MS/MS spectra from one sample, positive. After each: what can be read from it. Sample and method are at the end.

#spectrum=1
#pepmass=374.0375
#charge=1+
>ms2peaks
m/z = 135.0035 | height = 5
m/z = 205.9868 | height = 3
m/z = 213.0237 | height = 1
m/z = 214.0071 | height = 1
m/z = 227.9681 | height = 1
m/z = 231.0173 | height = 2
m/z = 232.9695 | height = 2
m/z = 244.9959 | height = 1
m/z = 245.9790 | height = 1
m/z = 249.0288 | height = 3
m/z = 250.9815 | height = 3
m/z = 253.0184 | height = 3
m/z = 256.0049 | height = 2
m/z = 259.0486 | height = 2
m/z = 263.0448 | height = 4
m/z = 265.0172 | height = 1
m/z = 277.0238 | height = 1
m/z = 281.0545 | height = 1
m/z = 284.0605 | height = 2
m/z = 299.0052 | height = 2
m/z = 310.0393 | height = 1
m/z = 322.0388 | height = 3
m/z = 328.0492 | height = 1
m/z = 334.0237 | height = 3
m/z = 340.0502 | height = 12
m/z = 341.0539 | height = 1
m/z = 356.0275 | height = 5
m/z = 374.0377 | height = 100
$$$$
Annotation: Losses from the precursor: H2O to 356.0275, H2S to 340.0502, C5H7NO3 to 244.9959. Elutes at 1.4 min.

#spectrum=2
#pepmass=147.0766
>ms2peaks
m/z = 58.0661 | height = 5 | id = C3H8N+ (loss of C2H3NO3)
m/z = 72.0818 | height = 100 | id = C4H10N+ (loss of CHNO3)
m/z = 73.0851 | height = 6
m/z = 75.0927 | height = 8 | id = C3H11N2+ (loss of C2O3)
m/z = 84.0453 | height = 68 | id = C4H6NO+ (loss of CH5NO2)
m/z = 84.0817 | height = 14
m/z = 100.0226 | height = 3
m/z = 101.0718 | height = 4
m/z = 102.0557 | height = 9 | id = C4H8NO2+ (loss of CH3NO)
m/z = 112.1127 | height = 25
m/z = 113.1161 | height = 3
m/z = 129.1393 | height = 15
m/z = 130.0506 | height = 47 | id = C5H8NO3+ (loss of NH3)
m/z = 130.0866 | height = 4
m/z = 131.0542 | height = 3
m/z = 147.0777 | height = 3 | id = C5H11N2O3+ precursor
$$$$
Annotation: Likely Glutamine, NC(=O)CCC(N)C(=O)O (C5H10N2O3, [M+H]+). Elutes at 1.5 min.
Candidates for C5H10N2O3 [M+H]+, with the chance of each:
0.85 Glutamine, NC(=O)CCC(N)C(=O)O
0.15 something else

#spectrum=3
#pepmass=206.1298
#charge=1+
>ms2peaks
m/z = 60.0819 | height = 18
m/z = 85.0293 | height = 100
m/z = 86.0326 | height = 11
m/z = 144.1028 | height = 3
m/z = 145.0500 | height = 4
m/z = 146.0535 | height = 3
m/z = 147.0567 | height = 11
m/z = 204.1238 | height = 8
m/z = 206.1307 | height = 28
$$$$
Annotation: Tentative composition C9H18NO4+. The selected precursor is its M+2 isotope peak. Elutes at 1.7 min.

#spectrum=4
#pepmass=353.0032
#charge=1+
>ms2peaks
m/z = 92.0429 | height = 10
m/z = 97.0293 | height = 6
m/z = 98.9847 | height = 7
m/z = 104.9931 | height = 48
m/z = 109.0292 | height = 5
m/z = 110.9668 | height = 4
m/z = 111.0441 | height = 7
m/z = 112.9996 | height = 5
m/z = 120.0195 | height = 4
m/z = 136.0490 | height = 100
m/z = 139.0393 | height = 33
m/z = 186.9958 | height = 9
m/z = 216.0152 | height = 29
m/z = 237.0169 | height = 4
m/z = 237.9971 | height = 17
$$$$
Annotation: Composition C7H15O12P2+; not identified further. This scan alone may not settle the call. Elutes at 1.1 min.

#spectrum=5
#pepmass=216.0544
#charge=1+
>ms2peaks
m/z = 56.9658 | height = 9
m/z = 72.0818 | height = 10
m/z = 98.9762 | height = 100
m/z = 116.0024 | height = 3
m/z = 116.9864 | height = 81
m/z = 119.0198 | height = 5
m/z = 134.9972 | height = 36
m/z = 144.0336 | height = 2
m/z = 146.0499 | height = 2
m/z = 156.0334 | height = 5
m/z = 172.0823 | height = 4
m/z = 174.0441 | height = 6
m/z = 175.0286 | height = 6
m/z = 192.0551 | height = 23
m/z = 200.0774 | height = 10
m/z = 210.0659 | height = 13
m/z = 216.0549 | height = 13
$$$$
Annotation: Reads as calcium adduct ion (CaC7H14NO4+). Elutes at 1.4 min.

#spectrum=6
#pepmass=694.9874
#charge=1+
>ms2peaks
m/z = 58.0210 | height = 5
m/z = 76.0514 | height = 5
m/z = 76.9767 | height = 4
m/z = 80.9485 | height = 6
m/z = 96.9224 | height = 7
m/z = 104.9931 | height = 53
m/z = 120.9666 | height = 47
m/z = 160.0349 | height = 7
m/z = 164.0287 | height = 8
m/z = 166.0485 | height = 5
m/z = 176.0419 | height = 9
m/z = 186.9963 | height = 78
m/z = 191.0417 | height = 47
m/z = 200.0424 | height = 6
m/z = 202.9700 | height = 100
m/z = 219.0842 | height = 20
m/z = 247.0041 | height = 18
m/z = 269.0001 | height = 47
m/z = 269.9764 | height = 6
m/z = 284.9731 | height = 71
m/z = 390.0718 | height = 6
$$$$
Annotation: Reads as inorganic or metal-containing ion. Elutes at 1.3 min.

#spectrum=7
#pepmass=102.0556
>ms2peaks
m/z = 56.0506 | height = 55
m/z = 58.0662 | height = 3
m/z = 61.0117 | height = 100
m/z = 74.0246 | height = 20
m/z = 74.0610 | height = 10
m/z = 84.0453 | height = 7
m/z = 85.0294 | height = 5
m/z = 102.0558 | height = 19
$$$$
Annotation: Composition C4H8NO2+; not identified further. Possibly formed in the source. Much of the strong signal is not assigned to this ion. Elutes at 1.8 min.

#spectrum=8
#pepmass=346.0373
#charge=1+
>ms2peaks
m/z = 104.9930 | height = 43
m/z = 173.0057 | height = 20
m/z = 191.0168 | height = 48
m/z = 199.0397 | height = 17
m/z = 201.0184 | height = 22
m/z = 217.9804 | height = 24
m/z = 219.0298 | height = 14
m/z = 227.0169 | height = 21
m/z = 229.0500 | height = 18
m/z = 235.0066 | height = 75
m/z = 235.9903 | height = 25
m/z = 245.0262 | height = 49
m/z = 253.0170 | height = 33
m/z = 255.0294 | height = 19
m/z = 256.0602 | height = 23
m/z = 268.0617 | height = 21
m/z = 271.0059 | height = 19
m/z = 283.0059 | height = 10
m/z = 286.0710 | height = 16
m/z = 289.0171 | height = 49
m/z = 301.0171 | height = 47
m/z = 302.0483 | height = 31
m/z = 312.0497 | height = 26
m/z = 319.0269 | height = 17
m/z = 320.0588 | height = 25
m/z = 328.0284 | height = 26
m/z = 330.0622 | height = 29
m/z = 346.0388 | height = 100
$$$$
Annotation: Losses from the precursor: H2O to 328.0284, H2S to 312.0497, CO2 to 302.0483, CH3NO to 301.0171. Elutes at 1.4 min.

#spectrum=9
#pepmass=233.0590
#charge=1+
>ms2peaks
m/z = 56.9658 | height = 3
m/z = 58.9960 | height = 11 | id = C2H3S+
m/z = 68.9981 | height = 8 | id = C3HO2+
m/z = 72.0817 | height = 13 | id = C4H10N+
m/z = 76.0225 | height = 100 | id = C2H6NS+
m/z = 83.0614 | height = 4 | id = C4H7N2+
m/z = 84.0451 | height = 16 | id = C4H6NO+
m/z = 87.0087 | height = 4 | id = C3H3O3+
m/z = 98.9762 | height = 55 | id = H3O4S+
m/z = 105.0189 | height = 29 | id = C3H5O4+
m/z = 115.0394 | height = 7 | id = C5H7O3+
m/z = 116.9863 | height = 44
m/z = 129.0187 | height = 38 | id = C5H5O4+
m/z = 130.0508 | height = 23 | id = C5H8NO3+
m/z = 133.0500 | height = 88 | id = C5H9O4+
m/z = 134.0535 | height = 13
m/z = 134.9971 | height = 19
m/z = 139.0028 | height = 16
m/z = 157.0132 | height = 6
m/z = 157.0500 | height = 81 | id = C7H9O4+ (loss of CH4N2S)
m/z = 158.0531 | height = 15
m/z = 170.0278 | height = 3
m/z = 171.0330 | height = 3
m/z = 187.0540 | height = 15 | id = C7H11N2O2S+ (loss of CH2O2)
m/z = 192.0554 | height = 14
m/z = 210.0661 | height = 5
m/z = 216.0552 | height = 30
m/z = 233.0600 | height = 26 | id = C8H13N2O4S+ precursor
$$$$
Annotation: Tentative composition C8H13N2O4S+. Class: Carboxylic acids and derivatives. Elutes at 1.5 min.

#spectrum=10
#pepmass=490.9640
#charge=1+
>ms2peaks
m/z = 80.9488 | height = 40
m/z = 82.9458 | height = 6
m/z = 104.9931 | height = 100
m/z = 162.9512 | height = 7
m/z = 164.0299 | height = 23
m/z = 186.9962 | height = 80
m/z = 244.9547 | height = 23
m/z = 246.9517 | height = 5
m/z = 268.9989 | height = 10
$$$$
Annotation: Reads as salt cluster ion (C10H15O10ClNa7+). Elutes at 1.3 min.

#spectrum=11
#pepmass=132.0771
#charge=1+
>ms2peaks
m/z = 84.0453 | height = 23
m/z = 85.0485 | height = 4
m/z = 86.0974 | height = 14
m/z = 87.0561 | height = 3
m/z = 90.0559 | height = 100 | id = C3H8NO2+ (loss of CH2N2)
m/z = 91.0593 | height = 2
m/z = 114.0667 | height = 3
m/z = 130.0505 | height = 4
m/z = 132.0774 | height = 69 | id = C4H10N3O2+ precursor
$$$$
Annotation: Likely Creatine, CN(CC(=O)O)C(=N)N (C4H9N3O2, [M+H]+). Elutes at 1.4 min.
Candidates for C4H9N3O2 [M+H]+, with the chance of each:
0.86 Creatine, CN(CC(=O)O)C(=N)N
0.14 something else

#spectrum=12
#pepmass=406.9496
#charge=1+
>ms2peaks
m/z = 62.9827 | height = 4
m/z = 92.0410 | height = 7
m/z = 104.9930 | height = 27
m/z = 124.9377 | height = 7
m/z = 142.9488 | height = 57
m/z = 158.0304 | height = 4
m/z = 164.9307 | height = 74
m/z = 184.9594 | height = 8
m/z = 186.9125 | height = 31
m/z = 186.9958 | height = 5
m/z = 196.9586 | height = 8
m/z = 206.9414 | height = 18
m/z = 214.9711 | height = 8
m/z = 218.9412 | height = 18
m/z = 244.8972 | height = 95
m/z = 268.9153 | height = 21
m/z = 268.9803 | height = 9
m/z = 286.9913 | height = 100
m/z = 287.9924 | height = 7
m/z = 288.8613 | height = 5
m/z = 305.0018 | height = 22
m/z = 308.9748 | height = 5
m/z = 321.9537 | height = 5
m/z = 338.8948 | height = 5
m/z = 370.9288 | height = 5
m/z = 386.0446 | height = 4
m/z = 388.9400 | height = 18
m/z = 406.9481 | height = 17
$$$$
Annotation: Reads as inorganic or metal-containing ion. Elutes at 1.2 min.

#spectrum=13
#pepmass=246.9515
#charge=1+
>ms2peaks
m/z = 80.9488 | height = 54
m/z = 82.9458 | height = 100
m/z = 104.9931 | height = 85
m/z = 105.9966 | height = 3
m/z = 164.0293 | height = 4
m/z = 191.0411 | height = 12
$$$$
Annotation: Reads as inorganic or metal-containing ion. Elutes at 1.3 min.

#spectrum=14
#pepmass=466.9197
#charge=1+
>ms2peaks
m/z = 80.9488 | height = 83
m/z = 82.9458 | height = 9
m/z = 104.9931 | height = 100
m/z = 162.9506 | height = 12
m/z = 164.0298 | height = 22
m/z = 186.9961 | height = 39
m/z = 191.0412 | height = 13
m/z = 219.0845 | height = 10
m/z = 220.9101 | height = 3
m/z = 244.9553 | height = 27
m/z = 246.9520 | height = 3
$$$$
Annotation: Reads as salt cluster ion (C8H12O8Cl2Na7+). Elutes at 1.3 min.

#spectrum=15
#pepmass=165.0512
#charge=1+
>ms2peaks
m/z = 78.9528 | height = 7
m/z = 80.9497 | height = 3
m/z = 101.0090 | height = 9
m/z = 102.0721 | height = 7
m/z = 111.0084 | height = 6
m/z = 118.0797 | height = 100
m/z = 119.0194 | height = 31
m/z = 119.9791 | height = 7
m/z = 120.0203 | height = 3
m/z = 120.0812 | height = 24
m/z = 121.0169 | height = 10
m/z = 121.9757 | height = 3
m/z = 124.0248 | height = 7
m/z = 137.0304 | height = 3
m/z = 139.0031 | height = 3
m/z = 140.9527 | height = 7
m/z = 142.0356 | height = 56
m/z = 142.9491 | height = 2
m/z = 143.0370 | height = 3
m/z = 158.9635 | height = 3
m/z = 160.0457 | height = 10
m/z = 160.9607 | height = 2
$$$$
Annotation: Not annotated. Elutes at 1.4 min.

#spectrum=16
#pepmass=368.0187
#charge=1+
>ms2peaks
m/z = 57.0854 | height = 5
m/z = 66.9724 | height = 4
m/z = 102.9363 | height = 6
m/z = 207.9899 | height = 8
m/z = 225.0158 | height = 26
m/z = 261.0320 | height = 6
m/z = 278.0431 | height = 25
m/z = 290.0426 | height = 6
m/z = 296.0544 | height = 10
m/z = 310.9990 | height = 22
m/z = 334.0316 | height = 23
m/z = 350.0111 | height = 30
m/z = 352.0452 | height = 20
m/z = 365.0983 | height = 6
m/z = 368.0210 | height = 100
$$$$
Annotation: Losses from the precursor: H2O to 350.0111, H2S to 334.0316. Candidate ion formulas, none certain: C13H10N3O8S+ (67% of fragment height). Top candidate: [M+H]+ of C13H9N3O8S. If C13H10N3O8S+: fragments: 350.0111 C13H8N3O7S+, 334.0316 C13H8N3O8+, 310.9990 C11H7N2O7S+, 296.0544 C11H10N3O7+, 290.0426 C12H8N3O6+, 278.0431 C11H8N3O6+, 225.0158 C8H5N2O6+. Elutes at 1.4 min.

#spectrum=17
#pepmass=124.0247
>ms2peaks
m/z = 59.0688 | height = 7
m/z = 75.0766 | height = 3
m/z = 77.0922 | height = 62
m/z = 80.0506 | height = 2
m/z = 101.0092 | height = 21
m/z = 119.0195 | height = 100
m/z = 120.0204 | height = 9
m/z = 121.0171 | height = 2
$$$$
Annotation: Reads as magnesium adduct ion (MgC4H6NO2+). This scan alone may not settle the call. Elutes at 1.5 min.

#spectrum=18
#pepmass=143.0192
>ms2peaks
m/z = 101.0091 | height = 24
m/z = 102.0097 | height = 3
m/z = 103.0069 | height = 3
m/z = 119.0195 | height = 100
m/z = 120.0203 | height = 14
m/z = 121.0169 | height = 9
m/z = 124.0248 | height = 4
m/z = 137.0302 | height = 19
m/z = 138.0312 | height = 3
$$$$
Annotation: Reads as magnesium adduct ion (MgC4H7O4+). Elutes at 1.4 min.

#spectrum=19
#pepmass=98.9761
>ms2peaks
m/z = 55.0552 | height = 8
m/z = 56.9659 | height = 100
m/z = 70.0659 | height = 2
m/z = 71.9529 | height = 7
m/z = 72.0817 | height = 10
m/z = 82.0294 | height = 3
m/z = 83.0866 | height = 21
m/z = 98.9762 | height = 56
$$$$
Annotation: Reads as inorganic or metal-containing ion. This scan alone may not settle the call. Elutes at 1.8 min.

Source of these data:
Organism or sample type: Homo sapiens
MS platform: Q Exactive
Study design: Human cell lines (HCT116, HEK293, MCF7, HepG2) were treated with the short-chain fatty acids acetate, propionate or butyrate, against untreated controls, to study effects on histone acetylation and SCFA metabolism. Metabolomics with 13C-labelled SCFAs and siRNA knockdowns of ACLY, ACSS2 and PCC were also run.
This injection: material: cultured cells
Dataset: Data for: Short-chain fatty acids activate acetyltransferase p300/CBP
